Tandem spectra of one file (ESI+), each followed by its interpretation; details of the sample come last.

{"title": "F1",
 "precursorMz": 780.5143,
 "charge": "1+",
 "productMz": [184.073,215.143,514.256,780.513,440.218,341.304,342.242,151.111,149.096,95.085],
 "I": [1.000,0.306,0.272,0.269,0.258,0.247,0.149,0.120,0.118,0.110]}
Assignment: Ion formula probably C43H75NO9P+. (p = 0.54). RT = 32.2 min.
Fragment ions: 780.513 C43H75NO9P+ (precursor); 514.256 C25H41NO8P+; 440.218 C22H35NO6P+; 342.242 C22H32NO2+; 341.304 C21H41O3+; 215.143 C15H19O+; 184.073 C5H15NO4P+; 151.111 C10H15O+; 149.096 C10H13O+; 95.085 C7H11+

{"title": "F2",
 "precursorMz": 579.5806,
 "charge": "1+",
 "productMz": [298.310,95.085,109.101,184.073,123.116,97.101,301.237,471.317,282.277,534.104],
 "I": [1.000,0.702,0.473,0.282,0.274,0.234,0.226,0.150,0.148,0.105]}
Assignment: Ion formula probably C37H75N2O2+. (p = 0.51). RT = 32.3 min.
Fragment ions: 298.310 C19H40NO+; 123.116 C9H15+; 109.101 C8H13+; 97.101 C7H13+; 95.085 C7H11+

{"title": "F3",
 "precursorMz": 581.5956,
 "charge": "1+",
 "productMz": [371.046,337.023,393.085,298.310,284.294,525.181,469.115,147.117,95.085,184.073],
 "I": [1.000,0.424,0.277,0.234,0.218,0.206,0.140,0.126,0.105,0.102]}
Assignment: Fragments with one fitting formula: 147.117 C11H15+, 95.085 C7H11+. No formula scored well. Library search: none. RT = 32.4 min

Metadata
Organism or sample type: Mus musculus
Acquired on: LTQ Orbitrap Velos
Study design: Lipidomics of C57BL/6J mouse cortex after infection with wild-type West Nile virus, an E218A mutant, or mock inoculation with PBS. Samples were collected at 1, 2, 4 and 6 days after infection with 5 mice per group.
Strain: C57BL/6J
Time: 2 days
Treatment: mock (PBS)
Extract: MPLEx chloroform/methanol, lipid phase
Material: brain cortex
Method: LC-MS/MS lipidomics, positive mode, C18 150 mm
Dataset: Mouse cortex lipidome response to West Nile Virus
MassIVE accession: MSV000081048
